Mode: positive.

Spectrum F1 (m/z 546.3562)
{71.916,4 184.074,18(C5H15NO4P+) 208.000,4(C5H7NO6P+) 210.056,4(C13H8NO2+) 529.374,13 534.984,4 546.358,100(precursor)}
Annotation: Likely formula C28H52NO7P ([M+H]+, ion C28H53NO7P+). Likely class: Glycerophospholipids. Retention time: 10.4 min.

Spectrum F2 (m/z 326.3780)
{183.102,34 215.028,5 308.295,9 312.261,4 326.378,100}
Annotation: Best ion formula, uncertain: C22H48N+. Retention time: 10.5 min.

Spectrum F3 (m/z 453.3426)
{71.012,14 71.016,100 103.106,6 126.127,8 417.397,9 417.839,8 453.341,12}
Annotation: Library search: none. No formula scored well. By mass alone: 126.127 C8H16N+, 71.012 C3H3O2+. Retention time: 10.1 min.

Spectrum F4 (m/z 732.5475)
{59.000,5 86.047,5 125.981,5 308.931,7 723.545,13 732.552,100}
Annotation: Ion formula C36H78NO13+; adduct and structure open. A better scan would help confirm this. Retention time: 10.3 min.

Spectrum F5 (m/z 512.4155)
{71.085,1(C5H11+) 92.888,1 96.883,1 104.108,1 118.095,1 193.815,1 327.202,22(C14H31O8+ (loss of C12H27N)) 495.389,12(C26H55O8+ (loss of NH3)) 512.416,100(precursor)}
Annotation: Likely formula C26H54O8 ([M+NH4]+, ion C26H58NO8+). Likely class: Organooxygen compounds. A better scan would help confirm this. Retention time: 10.0 min.
Ranked candidates for C26H54O8 [M+NH4]+: Dodecylheptaglycol, CCCCCCCCCCCCOCCOCCOCCOCCOCCOCCOCCO (0.34); other (0.66)

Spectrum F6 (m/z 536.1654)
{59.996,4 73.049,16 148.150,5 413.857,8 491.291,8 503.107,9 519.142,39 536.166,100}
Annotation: Likely siloxane background ion. A better scan would help confirm this. Retention time: 10.5 min.

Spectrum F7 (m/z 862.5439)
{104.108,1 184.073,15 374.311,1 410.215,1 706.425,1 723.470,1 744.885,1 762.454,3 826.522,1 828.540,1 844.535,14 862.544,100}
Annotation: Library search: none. No formula scored well. Precursor loses H2O to 844.535. By mass alone: 104.108 C5H14NO+. Retention time: 10.2 min.

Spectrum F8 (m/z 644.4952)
{71.033,7 71.037,56 123.970,3 137.970,4 316.260,4 404.203,4 459.277,15(C20H43O11+ (loss of C12H27N)) 626.490,15(C32H68NO10+ (loss of H2O)) 644.497,100(precursor)}
Annotation: Best ion formula, uncertain: C32H70NO11+. Likely class: Organooxygen compounds. A better scan would help confirm this. Retention time: 10.4 min.

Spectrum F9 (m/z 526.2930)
{62.061,5(C2H8NO+) 71.980,2 385.274,31(C25H37O3+ (loss of C2H8NO4P)) 508.282,15(C27H43NO6P+ (loss of H2O)) 526.293,100(precursor)}
Annotation: Tentatively the lipid LPE 22:6 (C27H44NO7P, [M+H]+). Retention time: 10.1 min.

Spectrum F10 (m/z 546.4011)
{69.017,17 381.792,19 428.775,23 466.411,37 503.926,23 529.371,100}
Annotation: Best ion formula, uncertain: C29H56NO8+. A better scan would help confirm this. Retention time: 10.3 min.

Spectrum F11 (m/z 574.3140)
{67.097,2 254.042,3 276.709,3 296.723,3 355.063,3 389.305,100(C25H41O3+ (loss of C3H8NO6P)) 574.318,22(precursor)}
Annotation: Best ion formula, uncertain: C28H49NO9P+. Likely class: Glycerophospholipids. Retention time: 10.4 min.

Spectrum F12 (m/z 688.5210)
{50.997,2 184.073,2 261.290,2 671.496,10(C34H71O12+ (loss of NH3)) 688.522,100(precursor)}
Annotation: [M+NH4]+ of C34H70O12; a weak lead is CCCCCCCCCCCCOCCOCCOCCOCCOCCOCCOCCOCCOCCOCCOCCO or something close to it. A better scan would help confirm this. Retention time: 10.6 min.
Ranked candidates for C34H70O12 [M+NH4]+: CCCCCCCCCCCCOCCOCCOCCOCCOCCOCCOCCOCCOCCOCCOCCO (0.56); other (0.44)

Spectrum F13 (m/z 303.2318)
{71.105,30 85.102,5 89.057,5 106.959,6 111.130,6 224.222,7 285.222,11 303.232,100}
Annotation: Best ion formula, uncertain: C20H31O2+. Retention time: 10.3 min.

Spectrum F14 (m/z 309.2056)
{61.896,4 104.856,3 115.039,9(C5H7O3+ (loss of C13H22O)) 193.123,22(C12H17O2+ (loss of C6H12O2)) 197.083,6(C10H13O4+ (loss of C8H16)) 214.040,4 221.118,27(C13H17O3+ (loss of C5H12O)) 223.058,4 249.185,8(C16H25O2+ (loss of C2H4O2)) 253.143,73(C14H21O4+ (loss of C4H8)) 253.163,4 277.180,23(C17H25O3+ (loss of CH4O)) 281.211,100(C17H29O3+ (loss of CO)) 309.207,44(precursor)}
Annotation: Ion formula C18H29O4+; adduct and structure open. A better scan would help confirm this. Retention time: 9.9 min.

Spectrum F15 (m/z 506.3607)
{264.269,4(C18H34N+) 390.374,6 408.384,32(C26H50NO2+ (loss of H3PO4)) 488.350,100(C26H51NO5P+ (loss of H2O)) 506.360,10(precursor)}
Annotation: Likely formula C26H52NO6P ([M+H]+, ion C26H53NO6P+). Likely class: Sphingolipids. Retention time: 10.5 min.

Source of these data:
Species: Mus musculus
Acquired on: Q Exactive
Material: whole brain
Extract: chloroform lipid extract, 3x diluted
Genotype: wild type
Study: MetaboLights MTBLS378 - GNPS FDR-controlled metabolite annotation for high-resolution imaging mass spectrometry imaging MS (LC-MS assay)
